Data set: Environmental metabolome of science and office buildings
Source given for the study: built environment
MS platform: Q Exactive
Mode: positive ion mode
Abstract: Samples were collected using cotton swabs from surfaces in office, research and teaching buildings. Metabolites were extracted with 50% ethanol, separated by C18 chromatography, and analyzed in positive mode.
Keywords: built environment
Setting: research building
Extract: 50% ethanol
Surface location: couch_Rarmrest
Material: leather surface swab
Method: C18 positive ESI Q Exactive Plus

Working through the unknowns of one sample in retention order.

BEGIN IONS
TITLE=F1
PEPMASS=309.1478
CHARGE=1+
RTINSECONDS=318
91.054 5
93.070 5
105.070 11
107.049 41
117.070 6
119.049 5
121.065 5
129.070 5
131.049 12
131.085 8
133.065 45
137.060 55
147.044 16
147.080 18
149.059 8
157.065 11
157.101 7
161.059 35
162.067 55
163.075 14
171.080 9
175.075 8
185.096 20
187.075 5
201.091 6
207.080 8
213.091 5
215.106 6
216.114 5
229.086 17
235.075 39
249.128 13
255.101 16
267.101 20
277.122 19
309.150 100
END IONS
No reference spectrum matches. Ranked ion formulas (unconfirmed): C20H21O3+, score 0.89; C12H25N2O5S+, score 0.09. Assuming C20H21O3+: peaks explained: 277.122 C19H17O2+, 267.101 C17H15O3+, 255.101 C16H15O3+, 249.128 C18H17O+, 235.075 C16H11O2+, 229.086 C14H13O3+, 215.106 C14H15O2+, 213.091 C14H13O2+, 207.080 C15H11O+, 201.091 C13H13O2+, 187.075 C12H11O2+, 185.096 C13H13O+, 175.075 C11H11O2+, 171.080 C12H11O+, 163.075 C10H11O2+, 161.059 C10H9O2+, 157.101 C12H13+, 157.065 C11H9O+, 149.059 C9H9O2+, 147.080 C10H11O+, 147.044 C9H7O2+, 137.060 C8H9O2+, 133.065 C9H9O+, 131.085 C10H11+, 131.049 C9H7O+, 129.070 C10H9+, 121.065 C8H9O+, 119.049 C8H7O+, 117.070 C9H9+, 107.049 C7H7O+, 105.070 C8H9+, 93.070 C7H9+, 91.054 C7H7+. Precursor loses CH4O to 277.122, C3H6 to 267.101.

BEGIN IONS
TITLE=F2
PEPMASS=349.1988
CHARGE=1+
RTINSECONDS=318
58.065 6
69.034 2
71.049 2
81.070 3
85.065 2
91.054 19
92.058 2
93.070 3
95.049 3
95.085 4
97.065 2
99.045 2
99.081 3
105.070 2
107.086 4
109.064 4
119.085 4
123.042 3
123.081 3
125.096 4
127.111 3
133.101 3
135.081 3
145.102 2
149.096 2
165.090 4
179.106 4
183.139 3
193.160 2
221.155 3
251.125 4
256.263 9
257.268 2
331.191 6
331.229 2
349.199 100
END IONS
Likely formula C18H30O5 ([M+Na]+, ion C18H30NaO5+). This scan alone may not settle the call.
Peak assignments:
- 69.034 C4H5O+
- 71.049 C4H7O+
- 81.070 C6H9+
- 85.065 C5H9O+
- 91.054 C7H7+
- 93.070 C7H9+
- 95.049 C6H7O+
- 95.085 C7H11+
- 97.065 C6H9O+
- 99.045 C5H7O2+
- 99.081 C6H11O+
- 105.070 C8H9+
- 107.086 C8H11+
- 109.064 C7H9O+
- 119.085 C9H11+
- 123.042 C5H8NaO2+
- 123.081 C8H11O+
- 125.096 C8H13O+
- 127.111 C8H15O+
- 133.101 C10H13+
- 135.081 C9H11O+
- 145.102 C11H13+
- 149.096 C10H13O+
- 179.106 C11H15O2+
- 183.139 C11H19O2+
- 251.125 C12H20NaO4+ loss of C6H10O
- 349.199 precursor

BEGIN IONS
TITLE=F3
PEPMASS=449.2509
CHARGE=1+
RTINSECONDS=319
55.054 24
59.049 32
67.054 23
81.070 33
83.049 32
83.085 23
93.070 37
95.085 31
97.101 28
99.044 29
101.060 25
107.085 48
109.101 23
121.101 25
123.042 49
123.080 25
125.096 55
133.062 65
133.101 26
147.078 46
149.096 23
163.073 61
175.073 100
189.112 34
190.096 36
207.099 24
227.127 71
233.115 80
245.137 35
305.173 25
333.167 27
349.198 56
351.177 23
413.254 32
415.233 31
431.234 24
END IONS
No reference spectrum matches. Ranked ion formulas (unconfirmed): C23H38NaO7+, score 0.22. Low-mass fragments fit 149.096 C10H13O+, 133.101 C10H13+, 125.096 C8H13O+, 123.080 C8H11O+, 121.101 C9H13+, 109.101 C8H13+, 107.085 C8H11+, 101.060 C5H9O2+, 99.044 C5H7O2+, 97.101 C7H13+, 95.085 C7H11+, 93.070 C7H9+, 83.085 C6H11+, 83.049 C5H7O+, 81.070 C6H9+, 67.054 C5H7+, 59.049 C3H7O+, 55.054 C4H7+.

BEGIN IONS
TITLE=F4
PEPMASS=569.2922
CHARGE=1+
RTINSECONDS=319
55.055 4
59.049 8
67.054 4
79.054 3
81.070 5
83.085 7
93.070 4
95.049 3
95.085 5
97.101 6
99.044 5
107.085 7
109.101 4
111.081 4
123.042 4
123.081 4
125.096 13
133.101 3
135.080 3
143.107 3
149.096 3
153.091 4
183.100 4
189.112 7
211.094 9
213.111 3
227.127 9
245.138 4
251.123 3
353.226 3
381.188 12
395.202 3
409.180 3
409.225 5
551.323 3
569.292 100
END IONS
Likely formula C27H46O11 ([M+Na]+, ion C27H46NaO11+). This scan alone may not settle the call.
Peak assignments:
- 55.055 C4H7+
- 59.049 C3H7O+
- 67.054 C5H7+
- 79.054 C6H7+
- 81.070 C6H9+
- 83.085 C6H11+
- 93.070 C7H9+
- 95.049 C6H7O+
- 95.085 C7H11+
- 97.101 C7H13+
- 99.044 C5H7O2+
- 107.085 C8H11+
- 109.101 C8H13+
- 111.081 C7H11O+
- 123.042 C5H8NaO2+
- 123.081 C8H11O+
- 125.096 C8H13O+
- 133.101 C10H13+
- 135.080 C9H11O+
- 143.107 C8H15O2+
- 149.096 C10H13O+
- 153.091 C9H13O2+
- 189.112 C9H17O4+
- 211.094 C9H16NaO4+
- 227.127 C12H19O4+
- 245.138 C12H21O5+
- 381.188 C18H30NaO7+
- 569.292 precursor

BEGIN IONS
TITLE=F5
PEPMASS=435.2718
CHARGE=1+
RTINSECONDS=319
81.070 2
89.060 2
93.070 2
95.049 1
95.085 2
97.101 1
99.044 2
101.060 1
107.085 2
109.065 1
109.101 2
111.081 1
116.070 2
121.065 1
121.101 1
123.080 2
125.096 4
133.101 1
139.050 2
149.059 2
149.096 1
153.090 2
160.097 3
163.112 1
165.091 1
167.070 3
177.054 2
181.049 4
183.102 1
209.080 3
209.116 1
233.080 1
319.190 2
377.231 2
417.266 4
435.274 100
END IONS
Tentative composition C25H39O6+. This scan alone may not settle the call.
Peak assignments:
- 81.070 C6H9+
- 93.070 C7H9+
- 95.049 C6H7O+
- 95.085 C7H11+
- 97.101 C7H13+
- 99.044 C5H7O2+
- 101.060 C5H9O2+
- 107.085 C8H11+
- 109.065 C7H9O+
- 109.101 C8H13+
- 111.081 C7H11O+
- 121.065 C8H9O+
- 121.101 C9H13+
- 123.080 C8H11O+
- 125.096 C8H13O+
- 133.101 C10H13+
- 149.059 C9H9O2+
- 149.096 C10H13O+
- 153.090 C9H13O2+
- 163.112 C11H15O+
- 165.091 C10H13O2+
- 167.070 C9H11O3+
- 177.054 C10H9O3+
- 181.049 C9H9O4+
- 183.102 C10H15O3+
- 209.080 C11H13O4+
- 209.116 C12H17O3+
- 233.080 C13H13O4+
- 319.190 C19H27O4+
- 377.231 C22H33O5+ loss of C3H6O
- 435.274 precursor

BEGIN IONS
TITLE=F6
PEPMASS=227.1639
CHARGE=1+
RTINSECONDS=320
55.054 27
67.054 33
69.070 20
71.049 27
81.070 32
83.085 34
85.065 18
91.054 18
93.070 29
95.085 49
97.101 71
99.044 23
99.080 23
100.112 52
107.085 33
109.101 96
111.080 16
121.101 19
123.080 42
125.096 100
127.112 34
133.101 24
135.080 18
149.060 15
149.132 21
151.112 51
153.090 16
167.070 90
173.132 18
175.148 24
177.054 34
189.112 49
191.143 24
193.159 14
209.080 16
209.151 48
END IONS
Likely formula C13H22O3 ([M+H]+, ion C13H23O3+).
Peak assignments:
- 55.054 C4H7+
- 67.054 C5H7+
- 69.070 C5H9+
- 71.049 C4H7O+
- 81.070 C6H9+
- 83.085 C6H11+
- 85.065 C5H9O+
- 91.054 C7H7+
- 93.070 C7H9+
- 95.085 C7H11+
- 97.101 C7H13+
- 99.044 C5H7O2+
- 99.080 C6H11O+
- 107.085 C8H11+
- 109.101 C8H13+
- 111.080 C7H11O+
- 121.101 C9H13+
- 123.080 C8H11O+
- 125.096 C8H13O+
- 127.112 C8H15O+
- 133.101 C10H13+ loss of C3H10O3
- 149.132 C11H17+ loss of C2H6O3
- 151.112 C10H15O+ loss of C3H8O2
- 153.090 C9H13O2+ loss of C4H10O
- 173.132 C13H17+ loss of 3 H2O
- 191.143 C13H19O+ loss of 2 H2O

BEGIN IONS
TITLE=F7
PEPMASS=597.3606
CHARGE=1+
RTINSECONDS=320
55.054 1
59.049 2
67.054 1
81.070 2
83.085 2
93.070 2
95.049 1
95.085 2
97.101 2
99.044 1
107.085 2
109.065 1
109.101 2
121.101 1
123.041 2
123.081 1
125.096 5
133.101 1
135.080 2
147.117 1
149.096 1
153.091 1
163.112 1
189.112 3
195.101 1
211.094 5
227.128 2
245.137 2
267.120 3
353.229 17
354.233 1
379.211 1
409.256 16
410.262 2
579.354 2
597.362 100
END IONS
Likely formula C30H54O10 ([M+Na]+, ion C30H54NaO10+).
Peak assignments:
- 55.054 C4H7+
- 59.049 C3H7O+
- 67.054 C5H7+
- 81.070 C6H9+
- 83.085 C6H11+
- 93.070 C7H9+
- 95.049 C6H7O+
- 95.085 C7H11+
- 97.101 C7H13+
- 99.044 C5H7O2+
- 107.085 C8H11+
- 109.065 C7H9O+
- 109.101 C8H13+
- 121.101 C9H13+
- 123.041 C5H8NaO2+
- 123.081 C8H11O+
- 125.096 C8H13O+
- 133.101 C10H13+
- 135.080 C9H11O+
- 147.117 C11H15+
- 149.096 C10H13O+
- 153.091 C9H13O2+
- 163.112 C11H15O+
- 189.112 C9H17O4+
- 195.101 C11H15O3+
- 211.094 C9H16NaO4+
- 227.128 C12H19O4+
- 267.120 C12H20NaO5+
- 353.229 C18H34NaO5+
- 409.256 C21H38NaO6+
- 597.362 precursor

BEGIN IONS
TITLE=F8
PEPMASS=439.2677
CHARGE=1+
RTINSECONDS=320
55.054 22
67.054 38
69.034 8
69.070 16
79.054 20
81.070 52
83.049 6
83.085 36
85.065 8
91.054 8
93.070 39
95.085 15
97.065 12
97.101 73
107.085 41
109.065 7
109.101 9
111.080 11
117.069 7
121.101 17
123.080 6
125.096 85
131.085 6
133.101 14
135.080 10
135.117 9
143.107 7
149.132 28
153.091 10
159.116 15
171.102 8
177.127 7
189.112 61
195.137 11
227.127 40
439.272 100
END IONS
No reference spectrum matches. Ranked ion formulas (unconfirmed): C24H39O7+, score 0.54. Assuming C24H39O7+: fragment formulas: 227.127 C12H19O4+, 195.137 C12H19O2+, 189.112 C9H17O4+, 177.127 C12H17O+, 171.102 C9H15O3+, 159.116 C12H15+, 153.091 C9H13O2+, 149.132 C11H17+, 143.107 C8H15O2+, 135.117 C10H15+, 135.080 C9H11O+, 133.101 C10H13+, 131.085 C10H11+, 125.096 C8H13O+, 123.080 C8H11O+, 121.101 C9H13+, 117.069 C9H9+, 111.080 C7H11O+, 109.101 C8H13+, 109.065 C7H9O+, 107.085 C8H11+, 97.101 C7H13+, 97.065 C6H9O+, 95.085 C7H11+, 93.070 C7H9+, 91.054 C7H7+, 85.065 C5H9O+, 83.085 C6H11+, 83.049 C5H7O+, 81.070 C6H9+, 79.054 C6H7+, 69.070 C5H9+, 69.034 C4H5O+, 67.054 C5H7+, 55.054 C4H7+.

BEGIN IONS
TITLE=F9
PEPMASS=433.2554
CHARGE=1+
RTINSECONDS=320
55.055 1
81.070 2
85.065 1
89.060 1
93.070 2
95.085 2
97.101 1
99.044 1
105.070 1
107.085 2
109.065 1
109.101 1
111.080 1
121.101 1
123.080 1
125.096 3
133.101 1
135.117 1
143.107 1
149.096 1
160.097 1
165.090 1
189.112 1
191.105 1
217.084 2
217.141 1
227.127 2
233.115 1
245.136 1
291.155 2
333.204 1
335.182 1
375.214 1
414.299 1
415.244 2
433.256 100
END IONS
Likely formula C23H38O6 ([M+Na]+, ion C23H38NaO6+).
Peak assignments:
- 55.055 C4H7+
- 81.070 C6H9+
- 85.065 C5H9O+
- 93.070 C7H9+
- 95.085 C7H11+
- 97.101 C7H13+
- 99.044 C5H7O2+
- 105.070 C8H9+
- 107.085 C8H11+
- 109.065 C7H9O+
- 109.101 C8H13+
- 111.080 C7H11O+
- 121.101 C9H13+
- 123.080 C8H11O+
- 125.096 C8H13O+
- 133.101 C10H13+
- 135.117 C10H15+
- 143.107 C8H15O2+
- 149.096 C10H13O+
- 165.090 C10H13O2+
- 189.112 C9H17O4+
- 217.084 C11H14NaO3+
- 227.127 C12H19O4+
- 233.115 C12H18NaO3+
- 245.136 C10H22NaO5+
- 291.155 C15H24NaO4+
- 333.204 C18H30NaO4+
- 335.182 C17H28NaO5+ loss of C6H10O
- 375.214 C20H32NaO5+ loss of C3H6O
- 415.244 C23H36NaO5+ loss of H2O
- 433.256 precursor

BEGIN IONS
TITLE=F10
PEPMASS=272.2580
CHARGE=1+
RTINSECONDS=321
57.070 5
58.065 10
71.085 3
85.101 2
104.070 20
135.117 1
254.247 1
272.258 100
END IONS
Likely 2-(Dodecyldimethylammonio)acetate, CCCCCCCCCCCC[N+](C)(C)CC(=O)[O-] or a close isomer (C16H33NO2, [M+H]+).
Peak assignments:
- 57.070 C4H9+
- 58.065 C3H8N+
- 71.085 C5H11+
- 85.101 C6H13+
- 104.070 C4H10NO2+
- 135.117 C10H15+
- 254.247 C16H32NO+ loss of H2O
- 272.258 precursor
Possible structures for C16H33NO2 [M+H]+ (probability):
- 2-(Dodecyldimethylammonio)acetate, CCCCCCCCCCCC[N+](C)(C)CC(=O)[O-] (0.82)
- none of these (0.18)

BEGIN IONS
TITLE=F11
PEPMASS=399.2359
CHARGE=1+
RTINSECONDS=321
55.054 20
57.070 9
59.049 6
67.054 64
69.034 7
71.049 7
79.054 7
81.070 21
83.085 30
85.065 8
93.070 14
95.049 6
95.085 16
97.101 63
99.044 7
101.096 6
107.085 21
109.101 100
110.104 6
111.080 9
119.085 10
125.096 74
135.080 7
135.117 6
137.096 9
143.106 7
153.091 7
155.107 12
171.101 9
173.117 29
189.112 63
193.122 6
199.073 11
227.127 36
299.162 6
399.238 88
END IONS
Likely formula C21H34O7 ([M+H]+, ion C21H35O7+). This scan alone may not settle the call.
Peak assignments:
- 55.054 C4H7+
- 57.070 C4H9+
- 59.049 C3H7O+
- 67.054 C5H7+
- 69.034 C4H5O+
- 71.049 C4H7O+
- 79.054 C6H7+
- 81.070 C6H9+
- 83.085 C6H11+
- 85.065 C5H9O+
- 93.070 C7H9+
- 95.049 C6H7O+
- 95.085 C7H11+
- 97.101 C7H13+
- 99.044 C5H7O2+
- 101.096 C6H13O+
- 107.085 C8H11+
- 109.101 C8H13+
- 111.080 C7H11O+
- 119.085 C9H11+
- 125.096 C8H13O+
- 135.080 C9H11O+
- 135.117 C10H15+
- 137.096 C9H13O+
- 143.106 C8H15O2+
- 153.091 C9H13O2+
- 155.107 C9H15O2+
- 171.101 C9H15O3+
- 173.117 C9H17O3+
- 189.112 C9H17O4+
- 193.122 C12H17O2+
- 227.127 C12H19O4+
- 399.238 precursor

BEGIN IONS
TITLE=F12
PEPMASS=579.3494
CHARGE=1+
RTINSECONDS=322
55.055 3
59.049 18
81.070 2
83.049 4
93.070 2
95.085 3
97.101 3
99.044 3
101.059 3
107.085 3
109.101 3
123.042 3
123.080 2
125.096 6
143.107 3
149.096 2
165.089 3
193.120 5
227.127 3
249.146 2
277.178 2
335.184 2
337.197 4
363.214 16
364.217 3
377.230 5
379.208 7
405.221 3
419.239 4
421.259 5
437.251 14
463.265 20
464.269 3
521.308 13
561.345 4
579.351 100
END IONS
Tentative composition C30H52NaO9+. Another ion of the same compound would help confirm this.
Peak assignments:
- 55.055 C4H7+
- 59.049 C3H7O+
- 81.070 C6H9+
- 83.049 C5H7O+
- 93.070 C7H9+
- 95.085 C7H11+
- 97.101 C7H13+
- 99.044 C5H7O2+
- 101.059 C5H9O2+
- 107.085 C8H11+
- 109.101 C8H13+
- 123.042 C5H8NaO2+
- 123.080 C8H11O+
- 125.096 C8H13O+
- 143.107 C8H15O2+
- 149.096 C10H13O+
- 193.120 C10H18NaO2+
- 227.127 C12H19O4+
- 249.146 C13H22NaO3+
- 277.178 C15H26NaO3+
- 335.184 C19H27O5+
- 337.197 C17H30NaO5+
- 363.214 C19H32NaO5+
- 377.230 C20H34NaO5+
- 379.208 C19H32NaO6+
- 419.239 C22H36NaO6+
- 421.259 C24H37O6+
- 437.251 C22H38NaO7+
- 463.265 C24H40NaO7+
- 521.308 C27H46NaO8+ loss of C3H6O
- 579.351 precursor

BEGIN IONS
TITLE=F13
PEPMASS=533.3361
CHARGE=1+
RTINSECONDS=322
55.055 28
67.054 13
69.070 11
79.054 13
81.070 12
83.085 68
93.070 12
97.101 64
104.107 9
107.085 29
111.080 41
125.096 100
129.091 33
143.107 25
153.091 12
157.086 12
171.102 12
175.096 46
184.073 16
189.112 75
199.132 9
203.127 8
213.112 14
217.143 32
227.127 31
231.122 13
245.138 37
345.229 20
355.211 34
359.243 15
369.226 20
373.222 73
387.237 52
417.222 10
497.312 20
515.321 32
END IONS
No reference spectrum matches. Ranked ion formulas (unconfirmed): C26H50N2O7P+, score 0.19. Low-mass fragments fit 171.102 C9H15O3+, 157.086 C8H13O3+, 153.091 C9H13O2+, 143.107 C8H15O2+, 129.091 C7H13O2+, 125.096 C8H13O+, 111.080 C7H11O+, 107.085 C8H11+, 104.107 C5H14NO+, 97.101 C7H13+, 93.070 C7H9+, 83.085 C6H11+, 81.070 C6H9+, 79.054 C6H7+, 69.070 C5H9+, 67.054 C5H7+, 55.055 C4H7+.

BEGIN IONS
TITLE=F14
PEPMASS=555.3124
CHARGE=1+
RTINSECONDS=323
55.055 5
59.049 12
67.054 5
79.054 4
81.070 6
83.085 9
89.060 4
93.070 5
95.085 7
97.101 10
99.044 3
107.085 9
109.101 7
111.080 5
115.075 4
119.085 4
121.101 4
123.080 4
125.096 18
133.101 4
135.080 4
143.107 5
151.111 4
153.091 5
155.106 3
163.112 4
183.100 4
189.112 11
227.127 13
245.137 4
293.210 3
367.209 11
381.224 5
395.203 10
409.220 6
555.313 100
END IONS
Tentative composition C27H48NaO10+.
Peak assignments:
- 55.055 C4H7+
- 59.049 C3H7O+
- 67.054 C5H7+
- 79.054 C6H7+
- 81.070 C6H9+
- 83.085 C6H11+
- 89.060 C4H9O2+
- 93.070 C7H9+
- 95.085 C7H11+
- 97.101 C7H13+
- 99.044 C5H7O2+
- 107.085 C8H11+
- 109.101 C8H13+
- 111.080 C7H11O+
- 115.075 C6H11O2+
- 119.085 C9H11+
- 121.101 C9H13+
- 123.080 C8H11O+
- 125.096 C8H13O+
- 133.101 C10H13+
- 135.080 C9H11O+
- 143.107 C8H15O2+
- 151.111 C10H15O+
- 153.091 C9H13O2+
- 155.106 C9H15O2+
- 163.112 C11H15O+
- 189.112 C9H17O4+
- 227.127 C12H19O4+
- 293.210 C18H29O3+
- 367.209 C18H32NaO6+
- 381.224 C19H34NaO6+
- 395.203 C19H32NaO7+
- 409.220 C20H34NaO7+
- 555.313 precursor

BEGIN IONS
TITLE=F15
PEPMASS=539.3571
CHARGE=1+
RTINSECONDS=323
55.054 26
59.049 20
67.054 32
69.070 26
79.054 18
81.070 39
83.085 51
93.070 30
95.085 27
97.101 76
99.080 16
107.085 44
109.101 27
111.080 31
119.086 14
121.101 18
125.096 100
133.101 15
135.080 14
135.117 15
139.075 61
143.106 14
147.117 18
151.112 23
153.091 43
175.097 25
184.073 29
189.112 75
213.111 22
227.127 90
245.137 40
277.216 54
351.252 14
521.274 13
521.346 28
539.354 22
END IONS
Tentative composition C30H51O8+. This scan alone may not settle the call.
Peak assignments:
- 55.054 C4H7+
- 59.049 C3H7O+
- 67.054 C5H7+
- 69.070 C5H9+
- 79.054 C6H7+
- 81.070 C6H9+
- 83.085 C6H11+
- 93.070 C7H9+
- 95.085 C7H11+
- 97.101 C7H13+
- 99.080 C6H11O+
- 107.085 C8H11+
- 109.101 C8H13+
- 111.080 C7H11O+
- 119.086 C9H11+
- 121.101 C9H13+
- 125.096 C8H13O+
- 133.101 C10H13+
- 135.080 C9H11O+
- 135.117 C10H15+
- 139.075 C8H11O2+
- 143.106 C8H15O2+
- 147.117 C11H15+
- 151.112 C10H15O+
- 153.091 C9H13O2+
- 175.097 C8H15O4+
- 184.073 C9H12O4+•
- 189.112 C9H17O4+
- 213.111 C11H17O4+
- 227.127 C12H19O4+
- 245.137 C12H21O5+
- 277.216 C18H29O2+
- 351.252 C21H35O4+
- 521.346 C30H49O7+ loss of H2O
- 539.354 precursor

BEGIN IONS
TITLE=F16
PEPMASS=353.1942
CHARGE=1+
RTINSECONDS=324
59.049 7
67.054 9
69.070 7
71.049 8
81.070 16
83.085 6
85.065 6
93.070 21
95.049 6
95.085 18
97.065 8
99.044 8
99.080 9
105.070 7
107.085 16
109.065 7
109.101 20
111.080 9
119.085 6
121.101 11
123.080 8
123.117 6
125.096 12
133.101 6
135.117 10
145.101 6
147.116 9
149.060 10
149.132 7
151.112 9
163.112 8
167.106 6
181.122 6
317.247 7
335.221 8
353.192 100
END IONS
Tentative composition C17H30NaO6+. Another ion of the same compound would help confirm this.
Peak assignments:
- 59.049 C3H7O+
- 67.054 C5H7+
- 69.070 C5H9+
- 71.049 C4H7O+
- 81.070 C6H9+
- 83.085 C6H11+
- 85.065 C5H9O+
- 93.070 C7H9+
- 95.049 C6H7O+
- 95.085 C7H11+
- 97.065 C6H9O+
- 99.044 C5H7O2+
- 99.080 C6H11O+
- 105.070 C8H9+
- 107.085 C8H11+
- 109.065 C7H9O+
- 109.101 C8H13+
- 111.080 C7H11O+
- 119.085 C9H11+
- 121.101 C9H13+
- 123.080 C8H11O+
- 123.117 C9H15+
- 125.096 C8H13O+
- 133.101 C10H13+
- 135.117 C10H15+
- 145.101 C11H13+
- 147.116 C11H15+
- 149.060 C9H9O2+
- 149.132 C11H17+
- 151.112 C10H15O+
- 163.112 C11H15O+
- 167.106 C10H15O2+
- 181.122 C11H17O2+
- 353.192 precursor
